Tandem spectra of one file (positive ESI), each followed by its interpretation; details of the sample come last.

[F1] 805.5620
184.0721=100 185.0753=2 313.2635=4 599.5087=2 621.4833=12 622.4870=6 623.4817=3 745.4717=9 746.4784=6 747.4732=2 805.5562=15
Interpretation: Likely the lipid PC 38:7 (C46H78NO8P, [M+H]+). What was isolated is the M+1 isotope of that ion. Elutes at 5.7 min.

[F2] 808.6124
86.0946=2 124.9974=2 184.0719=100[C5H15NO4P+] 185.0701=2 233.1512=2 345.7782=3 552.3435=2 560.5160=3 599.5035=2 604.4406=2 621.4916=4 668.2441=2 746.4658=3 766.7440=2 804.5527=7 805.5529=9 806.5644=7
Interpretation: Ion formula probably C47H87NO7P+. Elutes at 6.1 min.

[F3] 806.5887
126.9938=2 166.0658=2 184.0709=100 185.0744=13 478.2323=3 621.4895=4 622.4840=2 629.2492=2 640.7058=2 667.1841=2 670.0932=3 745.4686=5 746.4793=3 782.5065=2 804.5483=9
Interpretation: Ion formula probably C45H86KNO6P+. Another ion of the same compound would help confirm this. Some main peaks are unassigned, so the spectrum may be mixed. Elutes at 5.4 min.

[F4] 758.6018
97.1092=2 184.0211=3 184.0728=100[C5H15NO4P+] 185.0714=5 256.8169=3 258.8277=2 309.3024=2 363.0338=2 531.3436=2 594.3086=2 704.4702=2 755.6035=3
Interpretation: Ion formula probably C43H85NO7P+. Elutes at 6.7 min.

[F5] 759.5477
80.9506=3 101.0631=2 184.0715=100[C5H15NO4P+] 209.9052=2 237.1087=2 237.1447=3 288.9132=3 314.7828=2 315.1140=3 320.8238=2 342.7777=3 359.0450=2 426.7848=2 475.9162=2 491.3819=2 523.7949=2 536.9708=3 561.0172=2 568.0806=2 568.1292=2 695.4984=4
Interpretation: A weak lead: SM 39:8;O2, C44H75N2O6P, [M+H]+. Elutes at 6.8 min.

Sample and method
Organism or sample type: Homo sapiens
MS platform: maXis
Preparation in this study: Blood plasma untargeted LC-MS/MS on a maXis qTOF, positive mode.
Time: 060 min after dosing
Clinical group: after antibiotics
Material: blood plasma
Method: LC-MS/MS positive mode maXis
Treatment: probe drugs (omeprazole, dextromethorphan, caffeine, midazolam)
Study: INN - Drug Metabolism Blood
Accession: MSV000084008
